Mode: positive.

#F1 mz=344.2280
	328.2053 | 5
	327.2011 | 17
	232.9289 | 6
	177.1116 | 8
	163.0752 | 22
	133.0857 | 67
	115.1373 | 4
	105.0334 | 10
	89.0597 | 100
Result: Tentatively heptaethylene glycol, OCCOCCOCCOCCOCCOCCOCCO (C14H30O8, [M+NH4]+). Likely class: Organooxygen compounds. RT = 7.6 min.
Candidates for C14H30O8 [M+NH4]+, with the chance of each: heptaethylene glycol, OCCOCCOCCOCCOCCOCCOCCO (0.60); something else (0.40)
Annotated peaks: 89.0597: C4H9O2+; 105.0334: C7H5O+; 133.0857: C6H13O3+; 163.0752: C10H11O2+ (loss of C4H23NO6); 177.1116: C8H17O4+ (loss of C6H17NO4); 327.2011: C14H31O8+ (loss of NH3)

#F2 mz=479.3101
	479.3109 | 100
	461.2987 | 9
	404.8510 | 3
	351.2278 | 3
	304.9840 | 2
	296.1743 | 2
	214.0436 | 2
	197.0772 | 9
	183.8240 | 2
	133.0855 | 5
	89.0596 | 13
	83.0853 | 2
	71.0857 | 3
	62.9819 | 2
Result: Candidate ion formulas, none certain: C24H44N2NaO6+ (score 0.25, explains 73%). Mass differences fit H2O to 461.2987. Small ions: 89.0596 C4H9O2+, 83.0853 C6H11+, 71.0857 C5H11+. Often a marker: 89.0596 (polyethylene glycol unit); isomers are possible. RT = 7.6 min

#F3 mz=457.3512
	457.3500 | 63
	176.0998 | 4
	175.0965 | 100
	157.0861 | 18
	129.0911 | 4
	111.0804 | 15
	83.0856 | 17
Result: Best ion formula, uncertain: C26H49O6+. Another ion of the same compound would help confirm this. RT = 7.7 min.
Annotated peaks: 83.0856: C6H11+; 111.0804: C7H11O+; 157.0861: C8H13O3+; 175.0965: C8H15O4+; 457.3500: C26H49O6+ precursor

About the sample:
Acquired on: Q Exactive
Study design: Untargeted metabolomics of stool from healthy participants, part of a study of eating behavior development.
Method: C18 RP-UHPLC, Q Exactive, positive mode
Run type: blank
Data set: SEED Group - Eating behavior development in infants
